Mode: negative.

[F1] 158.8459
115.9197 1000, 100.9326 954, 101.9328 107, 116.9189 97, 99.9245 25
Likely inorganic or metal-containing ion. (p = 0.80) The spectrum may be mixed. It comes off at 6.6 min. Collision energy 40.

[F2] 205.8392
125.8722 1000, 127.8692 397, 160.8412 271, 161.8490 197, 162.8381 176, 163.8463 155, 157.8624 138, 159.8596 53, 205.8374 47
Likely inorganic or metal-containing ion. (p = 0.80). It comes off at 6.6 min. Collision energy 40.

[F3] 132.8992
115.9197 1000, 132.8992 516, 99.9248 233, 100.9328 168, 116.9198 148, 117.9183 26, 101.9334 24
Likely inorganic or metal-containing ion. (p = 0.80) The spectrum may be mixed. It comes off at 6.6 min. Collision energy 40.

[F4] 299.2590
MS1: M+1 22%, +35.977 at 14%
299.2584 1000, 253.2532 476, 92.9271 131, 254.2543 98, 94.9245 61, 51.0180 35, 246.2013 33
Ion formula C18H35O3-; adduct and structure open. This scan alone may not settle the call. It comes off at 6.6 min. Collision energy 40.

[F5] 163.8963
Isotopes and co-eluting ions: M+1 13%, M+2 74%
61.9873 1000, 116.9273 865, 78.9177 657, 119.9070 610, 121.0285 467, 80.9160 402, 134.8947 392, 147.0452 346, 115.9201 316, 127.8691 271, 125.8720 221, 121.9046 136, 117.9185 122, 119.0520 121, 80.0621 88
Likely inorganic or metal-containing ion. (p = 0.80). It comes off at 6.6 min. Collision energy 40.

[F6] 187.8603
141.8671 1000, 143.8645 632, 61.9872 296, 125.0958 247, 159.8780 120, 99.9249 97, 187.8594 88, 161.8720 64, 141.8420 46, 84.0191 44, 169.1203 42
Likely inorganic or metal-containing ion. (p = 0.80). It comes off at 6.6 min. Collision energy 40.

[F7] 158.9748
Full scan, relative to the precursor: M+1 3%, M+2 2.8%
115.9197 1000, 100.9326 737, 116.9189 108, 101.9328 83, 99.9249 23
Likely inorganic or metal-containing ion. (p = 0.80). It comes off at 6.6 min. Collision energy 40.

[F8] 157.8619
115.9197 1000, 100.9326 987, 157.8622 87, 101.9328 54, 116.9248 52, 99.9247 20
Likely inorganic or metal-containing ion. (p = 0.80). It comes off at 6.7 min. Collision energy 40.

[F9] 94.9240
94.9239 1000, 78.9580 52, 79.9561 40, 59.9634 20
Likely inorganic or metal-containing ion. This scan alone may not settle the call. (p = 0.78). It comes off at 6.7 min. Collision energy 40.

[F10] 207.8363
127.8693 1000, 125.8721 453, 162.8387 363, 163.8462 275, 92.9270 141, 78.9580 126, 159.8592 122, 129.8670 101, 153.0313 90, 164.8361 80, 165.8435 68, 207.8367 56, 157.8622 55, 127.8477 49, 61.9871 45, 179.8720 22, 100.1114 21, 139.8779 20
Likely inorganic or metal-containing ion. (p = 0.80). It comes off at 6.7 min. Collision energy 40.

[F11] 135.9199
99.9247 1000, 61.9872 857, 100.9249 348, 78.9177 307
Likely inorganic or metal-containing ion. (p = 0.80) The spectrum may be mixed. It comes off at 6.7 min. Collision energy 40.

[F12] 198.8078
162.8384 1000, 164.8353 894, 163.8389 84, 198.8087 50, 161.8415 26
Likely inorganic or metal-containing ion. (p = 0.80). It comes off at 6.7 min. Collision energy 40.

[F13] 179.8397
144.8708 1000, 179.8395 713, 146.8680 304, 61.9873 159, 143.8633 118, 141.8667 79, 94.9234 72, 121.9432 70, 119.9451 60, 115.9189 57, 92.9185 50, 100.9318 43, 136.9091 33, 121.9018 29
Likely inorganic or metal-containing ion. (p = 0.80). It comes off at 6.7 min. Collision energy 40.

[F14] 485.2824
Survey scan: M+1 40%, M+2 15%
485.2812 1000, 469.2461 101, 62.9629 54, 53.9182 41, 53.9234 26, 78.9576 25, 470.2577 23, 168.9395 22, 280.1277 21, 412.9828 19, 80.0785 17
Best ion formula, uncertain: C29H42O4P-. This scan alone may not settle the call. (p = 0.70). It comes off at 6.7 min. Collision energy 40.
Peak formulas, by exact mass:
- 485.2812 precursor
- 470.2577 C28H39O4P-•
- 469.2461 C28H38O4P- (loss of CH4)
- 78.9576 O3P-
Ranked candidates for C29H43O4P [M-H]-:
- CC(C)(C)c1cc2c(c(C(C)(C)C)c1)OP(=O)(O)Oc1c(cc(C(C)(C)C)cc1C(C)(C)C)C2: 0.27
- CC(C)(C)c1cc(C(C)(C)C)c2cc1Cc1cc(c(C(C)(C)C)cc1C(C)(C)C)OP(=O)(O)O2: 0.05
- CC(C)Cc1cc2c(c(C(C)(C)C)c1)OP(=O)(O)Oc1c(cc(CC(C)C)cc1C(C)(C)C)C2: 0.04
- something else: 0.64

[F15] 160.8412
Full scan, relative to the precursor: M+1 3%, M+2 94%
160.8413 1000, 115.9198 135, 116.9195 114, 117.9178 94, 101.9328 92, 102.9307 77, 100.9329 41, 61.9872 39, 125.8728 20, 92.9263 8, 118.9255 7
Likely inorganic or metal-containing ion. (p = 0.80). It comes off at 6.7 min. Collision energy 40.

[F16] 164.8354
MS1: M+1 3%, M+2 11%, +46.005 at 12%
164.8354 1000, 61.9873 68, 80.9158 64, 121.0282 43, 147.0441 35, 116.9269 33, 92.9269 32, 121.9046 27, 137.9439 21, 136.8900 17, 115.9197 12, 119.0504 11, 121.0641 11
Likely inorganic or metal-containing ion. (p = 0.80). It comes off at 6.7 min. Collision energy 40.

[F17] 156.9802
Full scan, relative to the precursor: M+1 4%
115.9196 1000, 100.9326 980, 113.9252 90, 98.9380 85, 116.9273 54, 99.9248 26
Likely inorganic or metal-containing ion. (p = 0.80). It comes off at 6.7 min. Collision energy 40.

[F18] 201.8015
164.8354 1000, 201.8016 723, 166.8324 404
Likely inorganic or metal-containing ion. (p = 0.80). It comes off at 6.7 min. Collision energy 40.

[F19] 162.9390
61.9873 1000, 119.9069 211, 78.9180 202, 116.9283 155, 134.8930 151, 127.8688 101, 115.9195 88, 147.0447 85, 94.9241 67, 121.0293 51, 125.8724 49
Likely inorganic or metal-containing ion. (p = 0.80) The spectrum may be mixed. It comes off at 6.7 min. Collision energy 40.

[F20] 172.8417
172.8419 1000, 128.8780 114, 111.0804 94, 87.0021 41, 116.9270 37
Likely inorganic or metal-containing ion. This scan alone may not settle the call. (p = 0.78). It comes off at 6.7 min. Collision energy 40.

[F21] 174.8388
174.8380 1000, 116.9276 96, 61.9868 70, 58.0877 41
Likely inorganic or metal-containing ion. This scan alone may not settle the call. (p = 0.78). It comes off at 6.7 min. Collision energy 40.

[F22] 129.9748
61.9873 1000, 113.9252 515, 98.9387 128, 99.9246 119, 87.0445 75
Likely inorganic or metal-containing ion. (p = 0.80). It comes off at 6.7 min. Collision energy 40.

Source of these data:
Sample origin: Homo sapiens
Mass spectrometer: Thermo Orbitrap Exploris 120
Method: negative ion mode, C18
Material: whole blood
Sample: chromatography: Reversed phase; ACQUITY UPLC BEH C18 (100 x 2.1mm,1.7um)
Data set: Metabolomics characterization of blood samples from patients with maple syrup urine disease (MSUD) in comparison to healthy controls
